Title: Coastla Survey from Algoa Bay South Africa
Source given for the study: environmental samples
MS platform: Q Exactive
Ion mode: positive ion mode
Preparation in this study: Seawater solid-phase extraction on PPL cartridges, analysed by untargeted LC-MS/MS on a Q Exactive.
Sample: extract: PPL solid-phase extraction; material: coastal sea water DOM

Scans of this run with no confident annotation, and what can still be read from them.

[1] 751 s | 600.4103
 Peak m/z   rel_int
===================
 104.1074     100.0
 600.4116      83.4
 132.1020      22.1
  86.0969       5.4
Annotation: Small ions: 132.1020 C6H14NO2+, 104.1074 C5H14NO+, 86.0969 C5H12N+. Possible markers: 104.1074 (choline). No confident formula. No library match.

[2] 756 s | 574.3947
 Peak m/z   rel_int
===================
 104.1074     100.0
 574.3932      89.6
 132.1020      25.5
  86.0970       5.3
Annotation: Ranked ion formulas (unconfirmed): C30H56NO9+ (score 0.84, explains 84%). Under C30H56NO9+: main product ions: 132.1020 C6H14NO2+, 104.1074 C5H14NO+, 86.0970 C5H12N+. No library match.

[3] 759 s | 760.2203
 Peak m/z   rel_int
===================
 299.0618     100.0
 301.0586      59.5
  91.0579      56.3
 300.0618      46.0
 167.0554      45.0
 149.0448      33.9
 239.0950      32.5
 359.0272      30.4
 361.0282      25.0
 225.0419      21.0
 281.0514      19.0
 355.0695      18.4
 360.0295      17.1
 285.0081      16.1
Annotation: Small ions: 149.0448 C5H9O5+. No confident formula. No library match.

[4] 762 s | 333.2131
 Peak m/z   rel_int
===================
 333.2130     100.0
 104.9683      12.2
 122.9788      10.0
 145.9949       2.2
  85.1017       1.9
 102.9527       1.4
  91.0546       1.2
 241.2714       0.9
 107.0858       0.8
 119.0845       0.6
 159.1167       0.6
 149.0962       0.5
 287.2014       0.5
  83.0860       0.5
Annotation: Small ions: 107.0858 C8H11+, 91.0546 C7H7+, 85.1017 C6H13+. No confident formula. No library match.

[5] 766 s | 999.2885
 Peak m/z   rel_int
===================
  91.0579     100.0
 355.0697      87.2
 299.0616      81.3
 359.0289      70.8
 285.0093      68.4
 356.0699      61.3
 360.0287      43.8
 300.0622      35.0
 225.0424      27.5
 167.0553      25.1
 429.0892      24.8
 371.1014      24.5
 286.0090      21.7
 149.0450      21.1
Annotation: Reads as siloxane background ion.

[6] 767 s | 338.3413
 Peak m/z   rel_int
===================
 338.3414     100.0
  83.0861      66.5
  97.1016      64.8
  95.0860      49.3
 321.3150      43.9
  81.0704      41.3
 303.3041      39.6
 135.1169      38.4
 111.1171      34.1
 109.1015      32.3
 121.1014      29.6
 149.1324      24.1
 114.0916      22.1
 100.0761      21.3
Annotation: C22H44NO+; most likely C22H43NO as [M+H]+. No structure assigned. Class: Fatty Acyls.
Peaks:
  81.0704 C6H9+
  83.0861 C6H11+
  95.0860 C7H11+
  97.1016 C7H13+
  100.0761 C5H10NO+
  109.1015 C8H13+
  111.1171 C8H15+
  114.0916 C6H12NO+
  121.1014 C9H13+
  135.1169 C10H15+
  149.1324 C11H17+
  321.3150 C22H41O+
  338.3414 C22H44NO+ precursor

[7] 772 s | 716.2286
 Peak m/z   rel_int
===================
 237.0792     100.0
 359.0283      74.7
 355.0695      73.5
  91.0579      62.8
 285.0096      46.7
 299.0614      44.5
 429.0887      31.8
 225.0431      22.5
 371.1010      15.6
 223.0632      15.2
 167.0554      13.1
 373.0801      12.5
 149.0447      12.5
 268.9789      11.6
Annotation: Reads as siloxane background ion.

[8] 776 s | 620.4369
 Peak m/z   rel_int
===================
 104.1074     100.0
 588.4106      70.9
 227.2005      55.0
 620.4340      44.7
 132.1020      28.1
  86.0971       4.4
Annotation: Ranked ion formulas (unconfirmed): C32H62NO10+ (score 0.68, explains 84%). Under C32H62NO10+: peaks explained: 588.4106 C31H58NO9+, 227.2005 C14H27O2+. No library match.

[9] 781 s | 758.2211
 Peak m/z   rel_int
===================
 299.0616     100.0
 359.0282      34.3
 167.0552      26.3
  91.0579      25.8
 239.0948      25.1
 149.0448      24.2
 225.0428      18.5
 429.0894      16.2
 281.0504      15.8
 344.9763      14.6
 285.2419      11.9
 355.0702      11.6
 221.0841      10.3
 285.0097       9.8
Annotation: Small ions: 149.0448 C5H9O5+. No confident formula. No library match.

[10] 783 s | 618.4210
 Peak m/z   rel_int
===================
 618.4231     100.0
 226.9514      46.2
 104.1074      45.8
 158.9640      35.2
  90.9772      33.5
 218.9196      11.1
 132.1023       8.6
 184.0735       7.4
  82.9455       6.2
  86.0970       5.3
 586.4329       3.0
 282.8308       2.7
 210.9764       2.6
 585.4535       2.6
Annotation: Small ions: 132.1023 C6H14NO2+, 104.1074 C5H14NO+, 86.0970 C5H12N+. Possible markers: 104.1074 (choline). No confident formula. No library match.

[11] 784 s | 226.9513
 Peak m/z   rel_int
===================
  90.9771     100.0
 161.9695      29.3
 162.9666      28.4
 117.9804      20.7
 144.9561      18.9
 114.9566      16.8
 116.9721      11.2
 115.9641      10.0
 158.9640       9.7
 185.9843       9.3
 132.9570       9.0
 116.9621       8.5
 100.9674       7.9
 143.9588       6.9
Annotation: Reads as inorganic or metal-containing ion.

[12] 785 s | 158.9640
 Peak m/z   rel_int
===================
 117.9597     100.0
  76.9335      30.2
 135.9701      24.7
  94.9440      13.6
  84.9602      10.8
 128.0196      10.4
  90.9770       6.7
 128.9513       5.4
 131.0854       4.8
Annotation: Reads as inorganic or metal-containing ion.

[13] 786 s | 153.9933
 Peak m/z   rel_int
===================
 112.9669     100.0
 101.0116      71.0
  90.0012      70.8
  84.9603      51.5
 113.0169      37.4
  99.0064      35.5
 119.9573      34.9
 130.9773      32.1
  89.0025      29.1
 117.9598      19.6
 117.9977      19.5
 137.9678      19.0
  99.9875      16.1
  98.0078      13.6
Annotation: No confident formula. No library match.

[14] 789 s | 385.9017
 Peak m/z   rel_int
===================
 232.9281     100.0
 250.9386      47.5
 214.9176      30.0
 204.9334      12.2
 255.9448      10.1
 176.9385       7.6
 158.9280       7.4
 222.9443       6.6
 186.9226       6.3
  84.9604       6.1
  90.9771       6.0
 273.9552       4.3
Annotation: Reads as inorganic or metal-containing ion.

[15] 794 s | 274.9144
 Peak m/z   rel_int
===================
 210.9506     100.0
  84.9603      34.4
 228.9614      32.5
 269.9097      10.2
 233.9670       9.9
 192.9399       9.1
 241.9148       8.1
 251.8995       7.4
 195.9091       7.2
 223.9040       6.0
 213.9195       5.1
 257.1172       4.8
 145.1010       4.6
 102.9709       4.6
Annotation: Reads as inorganic or metal-containing ion.

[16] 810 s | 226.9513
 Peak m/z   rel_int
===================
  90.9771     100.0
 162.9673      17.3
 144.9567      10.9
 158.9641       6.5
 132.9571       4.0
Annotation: Reads as inorganic or metal-containing ion.
